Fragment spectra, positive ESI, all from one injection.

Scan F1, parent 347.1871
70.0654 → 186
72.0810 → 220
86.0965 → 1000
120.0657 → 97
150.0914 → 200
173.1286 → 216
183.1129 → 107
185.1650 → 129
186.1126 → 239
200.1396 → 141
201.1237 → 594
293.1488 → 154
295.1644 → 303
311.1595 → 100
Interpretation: Fragments with one fitting formula: 120.0657 C4H10NO3+, 86.0965 C5H12N+, 72.0810 C4H10N+, 70.0654 C4H8N+. Possible markers: 86.0965 (leucine or isoleucine immonium), 70.0654 (proline immonium). Observed at 39 s.

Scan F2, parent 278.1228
60.0812 → 82 "C3H10N+"
70.0654 → 381 "C4H8N+"
73.0286 → 158 "C3H5O2+"
86.0964 → 81 "C5H12N+"
116.0706 → 1000 "C5H10NO2+"
120.0809 → 139 "C8H10N+"
136.0759 → 928 "C8H10NO+"
155.0339 → 135
173.0445 → 235 "C7H9O5+"
201.0395 → 74 "C8H9O6+ loss of C3H11NO"
219.0498 → 128 "C8H11O7+ loss of C3H9N"
234.1123 → 83
262.1287 → 108
278.1227 → 643 "C11H20NO7+ precursor"
Interpretation: Tentative composition C11H20NO7+. Estimated probability 0.63. Observed at 40 s.

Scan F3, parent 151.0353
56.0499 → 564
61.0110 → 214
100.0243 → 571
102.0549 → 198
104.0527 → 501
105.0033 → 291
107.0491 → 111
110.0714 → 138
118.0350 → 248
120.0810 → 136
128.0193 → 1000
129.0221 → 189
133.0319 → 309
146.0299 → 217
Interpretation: Likely magnesium adduct ion: MgC5H7N2O2+. This scan alone may not settle the call. Estimated probability 0.77. Observed at 40 s.

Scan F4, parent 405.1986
70.0654 → 94 "C4H8N+"
72.0810 → 108 "C4H10N+"
74.0603 → 60 "C3H8NO+"
86.0964 → 1000 "C5H12N+"
87.1006 → 70
143.1199 → 57
159.1150 → 49
171.1130 → 61 "C8H15N2O2+"
201.1266 → 45 "C14H17O+"
219.1375 → 56 "C14H19O2+"
243.1379 → 53
Interpretation: Ion C16H29N4O8+, likely [M+H]+ of C16H28N4O8; structure open. Likely class: Polypeptides. This scan alone may not settle the call. Estimated probability 0.92. Observed at 40 s.

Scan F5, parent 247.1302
56.0499 → 207 "C3H6N+"
70.0654 → 141 "C4H8N+"
72.0810 → 230 "C4H10N+"
86.0964 → 1000 "C5H12N+"
88.0393 → 378 "C3H6NO2+"
104.0528 → 616
116.0706 → 625 "C5H10NO2+"
132.1020 → 581 "C6H14NO2+"
141.1024 → 267 "C7H13N2O+"
166.0862 → 229 "C9H12NO2+ loss of CH7NO3"
187.1079 → 150 "C8H15N2O3+ loss of C2H4O2"
201.1236 → 583 "C9H17N2O3+ loss of CH2O2"
212.0915 → 231 "C10H14NO4+ loss of H2O + NH3"
247.1326 → 114
Interpretation: [M+H]+ of C10H18N2O5; a weak lead is Asp-Ile, CCC(C)C(NC(=O)C(N)CC(=O)O)C(=O)O or something close to it. Likely class: Carboxylic acids and derivatives. Estimated probability 0.63. Observed at 42 s.
Chance of each structure for C10H18N2O5 [M+H]+: 63% Asp-Ile, CCC(C)C(NC(=O)C(N)CC(=O)O)C(=O)O; 11% aspartylleucine, CC(C)CC(NC(=O)C(N)CC(=O)O)C(=O)O; 26% other

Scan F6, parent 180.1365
72.0810 → 206 "C4H10N+"
84.0808 → 122 "C5H10N+ loss of C6H8O"
86.0965 → 162 "C5H12N+ loss of C6H6O"
91.0542 → 54 "C7H7+ loss of C4H11NO"
119.0493 → 209
123.0441 → 353
129.1023 → 82
130.0865 → 93
136.0759 → 1000 "C8H10NO+ loss of C3H8"
137.0600 → 55
138.0916 → 74 "C8H12NO+ loss of C3H6"
147.0441 → 186
147.1129 → 104
165.0547 → 417
Interpretation: Tentative composition C11H18NO+. The call may need more than this one scan. Estimated probability 0.63. Observed at 43 s.

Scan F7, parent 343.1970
70.0654 → 1000 "C4H8N+"
72.0810 → 214 "C4H10N+"
84.0444 → 128 "C4H6NO+"
86.0964 → 391 "C5H12N+"
112.0506 → 153 "C4H6N3O+"
116.0706 → 270 "C5H10NO2+"
118.0863 → 144 "C5H12NO2+"
151.0501 → 236 "C7H7N2O2+"
181.0972 → 106 "C9H13N2O2+"
197.0379 → 153
209.0920 → 110 "C10H13N2O3+"
215.1389 → 382 "C10H19N2O3+"
228.1338 → 115 "C10H18N3O3+"
231.0973 → 101 "C9H15N2O5+"
Interpretation: [M+H]+ of C15H26N4O5; a weak lead is Leu-Asn-Pro, CC(C)CC(N)C(=O)NC(CC(N)=O)C(=O)N1CCCC1C(=O)O or something close to it. Estimated probability 0.52. Observed at 43 s.
Chance of each structure for C15H26N4O5 [M+H]+: 12% Leu-Asn-Pro, CC(C)CC(N)C(=O)NC(CC(N)=O)C(=O)N1CCCC1C(=O)O; 6% Ile-Asn-Pro, CCC(C)C(N)C(=O)NC(CC(N)=O)C(=O)N1CCCC1C(=O)O; 82% other

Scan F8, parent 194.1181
58.0656 → 163 "C3H8N+"
70.0654 → 153 "C4H8N+"
74.0602 → 162 "C3H8NO+"
84.0444 → 249 "C4H6NO+"
84.0808 → 458 "C5H10N+"
86.0965 → 295 "C5H12N+"
129.1023 → 157
130.0864 → 148 "C6H12NO2+ loss of C5H4"
135.0442 → 494 "C8H7O2+ loss of C3H9N"
136.0759 → 405 "C8H10NO+ loss of C3H6O"
137.0598 → 207 "C8H9O2+ loss of C3H7N"
172.9530 → 140
179.0704 → 133
194.1178 → 1000 "C11H16NO2+ precursor"
Interpretation: Ion C11H16NO2+, likely [M+H]+ of C11H15NO2; structure open. Estimated probability 0.75. Observed at 44 s.

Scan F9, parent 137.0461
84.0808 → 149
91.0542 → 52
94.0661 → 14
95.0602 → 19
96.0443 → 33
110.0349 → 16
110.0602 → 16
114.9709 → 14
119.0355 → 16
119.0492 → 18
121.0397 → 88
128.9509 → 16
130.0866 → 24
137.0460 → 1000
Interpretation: Ion C5H5N4O+, likely [M+H]+ of C5H4N4O; structure open. Observed at 44 s.

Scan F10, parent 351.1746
70.0654 → 561 "C4H8N+"
72.0810 → 463 "C4H10N+"
86.0964 → 359 "C5H12N+"
110.0726 → 359
120.0824 → 862
130.0501 → 304 "C5H8NO3+"
136.0760 → 973 "C8H10NO+"
147.0786 → 349
215.1392 → 282 "C10H19N2O3+"
221.1286 → 263 "C12H17N2O2+"
235.1477 → 482
267.1333 → 1000 "C13H19N2O4+ loss of CH8O4"
297.1442 → 228 "C14H21N2O5+ loss of 3 H2O"
315.1600 → 218
Interpretation: Ion C14H27N2O8+, likely [M+H]+ of C14H26N2O8; structure open. Estimated probability 0.72. Observed at 45 s.

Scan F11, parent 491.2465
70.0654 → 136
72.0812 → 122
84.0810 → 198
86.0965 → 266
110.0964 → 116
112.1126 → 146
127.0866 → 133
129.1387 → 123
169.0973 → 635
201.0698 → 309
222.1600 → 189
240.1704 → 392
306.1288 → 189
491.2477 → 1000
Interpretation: Fragments with one fitting formula: 129.1387 C7H17N2+, 112.1126 C7H14N+, 110.0964 C7H12N+, 86.0965 C5H12N+, 84.0810 C5H10N+, 72.0812 C4H10N+, 70.0654 C4H8N+. Possible markers: 86.0965 (leucine or isoleucine immonium), 84.0810 (lysine or pipecolate immonium), 70.0654 (proline immonium). Observed at 46 s.

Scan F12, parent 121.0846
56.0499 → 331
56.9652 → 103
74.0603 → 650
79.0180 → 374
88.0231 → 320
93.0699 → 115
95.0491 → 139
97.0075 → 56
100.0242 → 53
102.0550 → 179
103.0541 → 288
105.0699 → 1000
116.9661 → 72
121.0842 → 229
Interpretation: Fragments with one fitting formula: 74.0603 C3H8NO+. Observed at 48 s.

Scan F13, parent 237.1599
70.0653 → 55 "C4H8N+"
72.0810 → 587 "C4H10N+"
84.0809 → 91 "C5H10N+"
86.0964 → 101 "C5H12N+"
107.0491 → 346 "C7H7O+"
120.0808 → 525 "C8H10N+"
129.1023 → 42 "C6H13N2O+"
136.0760 → 70 "C8H10NO+"
149.0598 → 167 "C9H9O2+ loss of C4H12N2"
192.0881 → 41
213.9230 → 44
220.1331 → 1000 "C13H18NO2+ loss of NH3"
221.1365 → 180
237.1594 → 516 "C13H21N2O2+ precursor"
Interpretation: Tentatively N-(4-aminobutyl)-3-(4-hydroxyphenyl)propanimidic acid, NCCCCNC(=O)CCc1ccc(O)cc1 (C13H20N2O2, [M+H]+). Estimated probability 0.64. Observed at 48 s.
Chance of each structure for C13H20N2O2 [M+H]+: 64% N-(4-aminobutyl)-3-(4-hydroxyphenyl)propanimidic acid, NCCCCNC(=O)CCc1ccc(O)cc1; 5% N-(4-aminobutyl)-3-(2-hydroxyphenyl)propanamide, NCCCCNC(=O)CCc1ccccc1O; 31% other

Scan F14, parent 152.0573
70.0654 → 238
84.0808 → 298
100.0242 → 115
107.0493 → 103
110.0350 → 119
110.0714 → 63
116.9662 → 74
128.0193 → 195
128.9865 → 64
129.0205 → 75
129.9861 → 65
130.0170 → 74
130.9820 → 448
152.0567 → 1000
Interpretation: Ion formula C5H6N5O+; adduct and structure open. Much of the strong signal is not assigned to this ion. Observed at 48 s.

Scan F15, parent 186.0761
55.9348 → 584
70.0654 → 1000 "C4H8N+"
84.0444 → 677 "C4H6NO+"
84.0808 → 725 "C5H10N+"
86.0964 → 691 "C5H12N+ loss of C3O4"
116.0707 → 732 "C5H10NO2+ loss of C3H2O2"
123.9456 → 729
126.0551 → 975 "C6H8NO2+ loss of C2H4O2"
138.0551 → 429 "C7H8NO2+ loss of CH4O2"
140.0706 → 459 "C7H10NO2+ loss of CH2O2"
144.0657 → 438 "C6H10NO3+ loss of C2H2O"
146.9614 → 430
163.9401 → 806
181.9508 → 549
Interpretation: Ion C8H12NO4+, likely [M+H]+ of C8H11NO4; structure open. This scan alone may not settle the call. Estimated probability 0.72. Observed at 48 s.

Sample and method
Organism: Mus musculus
Acquired on: Q-Exactive
Preparation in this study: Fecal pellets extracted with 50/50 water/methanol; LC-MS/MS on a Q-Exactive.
Sample metadata: setting: In chamber; dose: 8 weeks; medium: high-fat diet; genotype: LDLR knockout; material: feces; time: collection 12; extract: 50/50 water/methanol; treatment: intermittent hypoxia (IHH); cage: 1; latitude and longitude as deposited: 32.84 N, 117.26 W
Dataset: Mouse Fecal Metabolites
